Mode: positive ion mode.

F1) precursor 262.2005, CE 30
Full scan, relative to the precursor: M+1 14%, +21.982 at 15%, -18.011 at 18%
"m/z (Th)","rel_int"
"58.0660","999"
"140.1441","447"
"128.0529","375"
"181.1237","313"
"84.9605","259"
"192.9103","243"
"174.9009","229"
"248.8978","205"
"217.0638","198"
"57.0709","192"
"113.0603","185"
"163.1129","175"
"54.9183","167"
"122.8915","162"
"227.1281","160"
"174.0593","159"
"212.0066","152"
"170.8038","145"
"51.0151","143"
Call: Best ion formula, uncertain: C13H28NO4+. Eluted at 9.3 min.

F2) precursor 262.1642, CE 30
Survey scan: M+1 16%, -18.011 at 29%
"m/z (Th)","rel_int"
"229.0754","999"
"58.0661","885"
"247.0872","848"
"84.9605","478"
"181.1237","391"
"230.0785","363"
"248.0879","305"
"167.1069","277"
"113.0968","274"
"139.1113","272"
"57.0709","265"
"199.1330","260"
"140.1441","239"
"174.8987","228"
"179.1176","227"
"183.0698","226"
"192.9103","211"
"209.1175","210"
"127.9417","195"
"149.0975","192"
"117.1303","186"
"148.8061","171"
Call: Best ion formula, uncertain: C12H24NO5+. This scan alone may not settle the call. Eluted at 9.2 min.

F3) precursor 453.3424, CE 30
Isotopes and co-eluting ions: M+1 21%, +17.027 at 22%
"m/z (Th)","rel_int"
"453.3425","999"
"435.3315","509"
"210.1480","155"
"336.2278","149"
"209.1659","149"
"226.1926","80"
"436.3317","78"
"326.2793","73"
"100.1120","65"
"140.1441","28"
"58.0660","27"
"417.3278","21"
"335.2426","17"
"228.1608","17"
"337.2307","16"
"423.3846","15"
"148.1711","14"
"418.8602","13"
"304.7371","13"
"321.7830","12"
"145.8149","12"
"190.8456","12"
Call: Composition C24H45N4O4+; not identified further. This scan alone may not settle the call. Eluted at 9.2 min.

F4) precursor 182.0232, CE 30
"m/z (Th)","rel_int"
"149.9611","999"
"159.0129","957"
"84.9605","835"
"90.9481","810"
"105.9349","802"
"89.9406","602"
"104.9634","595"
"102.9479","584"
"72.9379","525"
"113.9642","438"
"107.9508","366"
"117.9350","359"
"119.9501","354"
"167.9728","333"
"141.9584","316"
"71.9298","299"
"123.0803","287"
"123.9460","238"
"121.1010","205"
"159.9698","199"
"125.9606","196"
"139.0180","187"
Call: Reads as inorganic or metal-containing ion. Confidence 0.80. Eluted at 9.3 min.

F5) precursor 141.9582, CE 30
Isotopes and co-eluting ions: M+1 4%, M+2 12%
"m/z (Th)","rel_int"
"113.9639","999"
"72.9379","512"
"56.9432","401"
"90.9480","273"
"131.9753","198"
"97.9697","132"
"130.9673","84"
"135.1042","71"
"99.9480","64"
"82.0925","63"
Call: Reads as inorganic or metal-containing ion. Confidence 0.80. Eluted at 9.3 min.

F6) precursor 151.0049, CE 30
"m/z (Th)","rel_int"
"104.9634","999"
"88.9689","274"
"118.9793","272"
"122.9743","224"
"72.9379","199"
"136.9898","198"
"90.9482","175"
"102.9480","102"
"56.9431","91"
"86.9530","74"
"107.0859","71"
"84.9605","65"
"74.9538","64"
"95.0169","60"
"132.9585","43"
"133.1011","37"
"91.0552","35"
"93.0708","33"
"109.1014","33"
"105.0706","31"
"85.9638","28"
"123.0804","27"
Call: Reads as inorganic or metal-containing ion. Confidence 0.80. Eluted at 9.2 min.

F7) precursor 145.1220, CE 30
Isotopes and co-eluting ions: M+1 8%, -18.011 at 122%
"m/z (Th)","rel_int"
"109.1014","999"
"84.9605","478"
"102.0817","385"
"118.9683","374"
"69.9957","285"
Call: Likely formula C8H16O2 ([M+H]+, ion C8H17O2+). Some main peaks are unassigned, so the spectrum may be mixed. Eluted at 9.3 min.

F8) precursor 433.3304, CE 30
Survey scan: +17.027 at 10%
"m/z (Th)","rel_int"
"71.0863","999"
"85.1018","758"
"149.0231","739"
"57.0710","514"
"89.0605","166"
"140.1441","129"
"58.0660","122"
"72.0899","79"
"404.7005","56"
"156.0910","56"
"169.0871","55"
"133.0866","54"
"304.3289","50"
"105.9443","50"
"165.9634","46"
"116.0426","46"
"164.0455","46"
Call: Likely formula C27H44O4 ([M+H]+, ion C27H45O4+). Likely class: Benzene and substituted derivatives. Confidence 0.90. Eluted at 9.3 min.
Possible structures for C27H44O4 [M+H]+ (probability): 0.14 CC(C)CCCCCCCOC(=O)c1ccccc1C(=O)OCCCCCCC(C)C; 0.09 2-O-decyl 1-O-nonyl benzene-1,2-dicarboxylate, CCCCCCCCCCOC(=O)c1ccccc1C(=O)OCCCCCCCCC; 0.77 other
Annotated peaks: 57.0710 = C4H9+; 71.0863 = C5H11+; 85.1018 = C6H13+; 149.0231 = C8H5O3+; 169.0871 = C9H13O3+

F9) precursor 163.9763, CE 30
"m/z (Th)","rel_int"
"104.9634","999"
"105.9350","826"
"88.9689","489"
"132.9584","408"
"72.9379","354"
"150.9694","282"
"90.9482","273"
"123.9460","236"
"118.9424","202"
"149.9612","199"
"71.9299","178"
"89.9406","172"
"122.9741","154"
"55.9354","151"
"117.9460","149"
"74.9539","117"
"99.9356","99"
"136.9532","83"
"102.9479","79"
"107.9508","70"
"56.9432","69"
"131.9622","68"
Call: Reads as inorganic or metal-containing ion. Confidence 0.80. Eluted at 9.4 min.

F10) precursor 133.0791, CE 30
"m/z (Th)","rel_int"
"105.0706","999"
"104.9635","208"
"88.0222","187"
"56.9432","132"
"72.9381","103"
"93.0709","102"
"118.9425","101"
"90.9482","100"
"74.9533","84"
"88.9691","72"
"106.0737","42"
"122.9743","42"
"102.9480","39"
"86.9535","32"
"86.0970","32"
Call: Best ion formula, uncertain: C5H13N2S+. Some main peaks are unassigned, so the spectrum may be mixed. Eluted at 9.2 min.

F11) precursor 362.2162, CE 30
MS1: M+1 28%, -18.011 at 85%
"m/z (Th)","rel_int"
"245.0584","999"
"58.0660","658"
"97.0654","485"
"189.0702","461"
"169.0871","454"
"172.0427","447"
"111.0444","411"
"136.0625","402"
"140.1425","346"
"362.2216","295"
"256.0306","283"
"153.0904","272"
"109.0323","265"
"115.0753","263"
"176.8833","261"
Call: Best ion formula, uncertain: C17H32NO7+. This scan alone may not settle the call. Eluted at 9.2 min.

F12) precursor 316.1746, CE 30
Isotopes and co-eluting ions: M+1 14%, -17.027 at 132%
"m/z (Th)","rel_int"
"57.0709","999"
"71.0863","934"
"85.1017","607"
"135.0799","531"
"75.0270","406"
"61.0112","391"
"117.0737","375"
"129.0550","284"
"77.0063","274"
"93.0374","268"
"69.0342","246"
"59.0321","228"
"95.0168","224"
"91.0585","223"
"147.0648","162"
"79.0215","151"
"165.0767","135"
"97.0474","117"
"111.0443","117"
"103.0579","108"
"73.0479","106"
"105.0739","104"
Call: Likely formula C15H22O6 ([M+NH4]+, ion C15H26NO6+). Confidence 0.90. Eluted at 9.4 min.
Annotated peaks: 57.0709 = C4H9+; 69.0342 = C4H5O+; 71.0863 = C5H11+; 85.1017 = C6H13+; 111.0443 = C6H7O2+; 129.0550 = C6H9O3+; 135.0799 = C9H11O+; 147.0648 = C6H11O4+; 165.0767 = C6H13O5+

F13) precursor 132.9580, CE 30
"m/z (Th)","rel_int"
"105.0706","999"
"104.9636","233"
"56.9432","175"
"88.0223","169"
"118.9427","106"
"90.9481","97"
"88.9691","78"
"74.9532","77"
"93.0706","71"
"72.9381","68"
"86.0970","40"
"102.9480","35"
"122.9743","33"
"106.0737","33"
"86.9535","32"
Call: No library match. No confident formula. The spectrum may be mixed. Eluted at 9.2 min.

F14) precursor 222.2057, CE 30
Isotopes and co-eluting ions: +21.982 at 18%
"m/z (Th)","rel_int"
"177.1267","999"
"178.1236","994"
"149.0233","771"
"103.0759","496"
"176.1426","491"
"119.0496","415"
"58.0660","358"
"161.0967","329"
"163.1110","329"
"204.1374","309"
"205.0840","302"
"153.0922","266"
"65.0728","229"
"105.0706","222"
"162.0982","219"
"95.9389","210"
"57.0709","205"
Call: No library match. No confident formula. Eluted at 9.3 min.

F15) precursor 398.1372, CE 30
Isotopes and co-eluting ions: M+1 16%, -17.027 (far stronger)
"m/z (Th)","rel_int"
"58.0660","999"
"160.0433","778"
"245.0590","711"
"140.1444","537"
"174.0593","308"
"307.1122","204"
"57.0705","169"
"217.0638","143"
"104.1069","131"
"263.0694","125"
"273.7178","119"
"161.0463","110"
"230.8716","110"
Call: Best ion formula, uncertain: C17H24N3O6S+. Another ion of the same compound would help confirm this. Confidence 0.83. Eluted at 9.3 min.
Annotated peaks: 57.0705 = C4H9+; 58.0660 = C3H8N+; 104.1069 = C5H14NO+; 140.1444 = C9H18N+; 160.0433 = C6H10NO2S+; 174.0593 = C7H12NO2S+; 245.0590 = C9H13N2O4S+; 263.0694 = C15H9N3O2+•; 307.1122 = C15H19N2O3S+ (C2H5NO3 lost)

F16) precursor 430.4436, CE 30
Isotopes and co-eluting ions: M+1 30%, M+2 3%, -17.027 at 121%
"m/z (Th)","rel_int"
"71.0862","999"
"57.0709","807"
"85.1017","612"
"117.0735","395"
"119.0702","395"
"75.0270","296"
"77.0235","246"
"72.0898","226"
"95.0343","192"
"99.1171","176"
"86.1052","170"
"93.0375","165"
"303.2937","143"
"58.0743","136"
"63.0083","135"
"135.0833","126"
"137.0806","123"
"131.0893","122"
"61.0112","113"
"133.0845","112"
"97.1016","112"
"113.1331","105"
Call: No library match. No confident formula. Small ions: 119.0702 C5H11O3+, 113.1331 C8H17+, 99.1171 C7H15+, 97.1016 C7H13+, 85.1017 C6H13+, 77.0235 C2H5O3+, 71.0862 C5H11+. Eluted at 9.3 min.

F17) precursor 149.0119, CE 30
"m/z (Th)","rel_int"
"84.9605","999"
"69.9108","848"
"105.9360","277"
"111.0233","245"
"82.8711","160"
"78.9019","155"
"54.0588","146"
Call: Reads as inorganic or metal-containing ion. Confidence 0.80. Eluted at 9.3 min.

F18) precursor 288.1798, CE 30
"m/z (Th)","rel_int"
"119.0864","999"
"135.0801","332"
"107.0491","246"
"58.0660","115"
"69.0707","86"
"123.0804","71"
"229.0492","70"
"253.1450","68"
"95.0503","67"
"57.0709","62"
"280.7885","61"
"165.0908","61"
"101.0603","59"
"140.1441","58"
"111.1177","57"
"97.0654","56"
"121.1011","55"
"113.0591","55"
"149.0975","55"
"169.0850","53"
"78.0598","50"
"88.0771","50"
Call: Likely formula C14H22O5 ([M+NH4]+, ion C14H26NO5+). Confidence 0.83. Eluted at 9.2 min.
Annotated peaks: 57.0709 = C4H9+; 69.0707 = C5H9+; 95.0503 = C6H7O+; 97.0654 = C6H9O+; 101.0603 = C5H9O2+; 107.0491 = C7H7O+; 111.1177 = C8H15+; 113.0591 = C6H9O2+; 119.0864 = C9H11+; 121.1011 = C9H13+; 123.0804 = C8H11O+; 135.0801 = C9H11O+; 149.0975 = C10H13O+; 253.1450 = C14H21O4+ (H2O + NH3 lost)

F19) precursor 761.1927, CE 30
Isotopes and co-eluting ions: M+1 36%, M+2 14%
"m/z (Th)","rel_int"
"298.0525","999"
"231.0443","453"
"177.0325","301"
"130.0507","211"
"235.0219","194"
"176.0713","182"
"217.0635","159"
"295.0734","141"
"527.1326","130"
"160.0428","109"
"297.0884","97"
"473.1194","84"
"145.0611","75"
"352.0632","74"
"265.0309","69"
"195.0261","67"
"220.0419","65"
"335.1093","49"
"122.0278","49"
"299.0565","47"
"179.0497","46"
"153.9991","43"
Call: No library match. No confident formula. Small ions: 145.0611 C5H9N2O3+, 130.0507 C5H8NO3+. Eluted at 9.2 min.

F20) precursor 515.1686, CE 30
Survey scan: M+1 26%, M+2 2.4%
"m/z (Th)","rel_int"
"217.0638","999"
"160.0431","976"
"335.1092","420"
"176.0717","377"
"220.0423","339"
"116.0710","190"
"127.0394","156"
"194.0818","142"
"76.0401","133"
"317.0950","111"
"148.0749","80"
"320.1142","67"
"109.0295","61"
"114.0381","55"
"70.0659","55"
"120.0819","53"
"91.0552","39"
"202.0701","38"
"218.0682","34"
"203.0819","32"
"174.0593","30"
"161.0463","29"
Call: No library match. No confident formula. Small ions: 127.0394 C6H7O3+, 116.0710 C5H10NO2+, 76.0401 C2H6NO2+, 70.0659 C4H8N+. Eluted at 9.4 min.

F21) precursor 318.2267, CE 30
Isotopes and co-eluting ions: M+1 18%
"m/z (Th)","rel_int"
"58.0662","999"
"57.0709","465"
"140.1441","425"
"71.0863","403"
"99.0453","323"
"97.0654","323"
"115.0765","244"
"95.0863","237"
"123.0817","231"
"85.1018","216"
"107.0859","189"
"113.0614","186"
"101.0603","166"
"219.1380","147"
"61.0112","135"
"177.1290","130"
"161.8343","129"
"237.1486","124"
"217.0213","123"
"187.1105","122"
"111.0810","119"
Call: Best ion formula, uncertain: C16H32NO5+. This scan alone may not settle the call. Confidence 0.77. Eluted at 9.2 min.
Annotated peaks: 57.0709 = C4H9+; 58.0662 = C3H8N+; 71.0863 = C5H11+; 85.1018 = C6H13+; 95.0863 = C7H11+; 97.0654 = C6H9O+; 99.0453 = C5H7O2+; 101.0603 = C5H9O2+; 107.0859 = C8H11+; 111.0810 = C7H11O+; 115.0765 = C6H11O2+; 123.0817 = C8H11O+; 140.1441 = C9H18N+; 219.1380 = C14H19O2+ (C2H13NO3 lost); 237.1486 = C14H21O3+ (C2H11NO2 lost)

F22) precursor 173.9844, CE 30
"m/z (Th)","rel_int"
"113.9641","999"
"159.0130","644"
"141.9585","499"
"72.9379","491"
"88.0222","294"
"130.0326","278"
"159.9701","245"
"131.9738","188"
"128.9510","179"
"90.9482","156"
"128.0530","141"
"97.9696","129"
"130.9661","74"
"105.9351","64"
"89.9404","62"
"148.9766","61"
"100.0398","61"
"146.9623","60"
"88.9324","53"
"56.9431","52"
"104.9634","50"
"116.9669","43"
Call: Reads as inorganic or metal-containing ion. Confidence 0.80. Eluted at 9.4 min.

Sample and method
Organism: Homo sapiens
Mass spectrometer: Agilent 6545 QTOF
Extract: 80% methanol
Material: breast cancer cells
Strain: MDA-MB-231
Genotype: KDM2B knockdown (shKDM2B)
Sample: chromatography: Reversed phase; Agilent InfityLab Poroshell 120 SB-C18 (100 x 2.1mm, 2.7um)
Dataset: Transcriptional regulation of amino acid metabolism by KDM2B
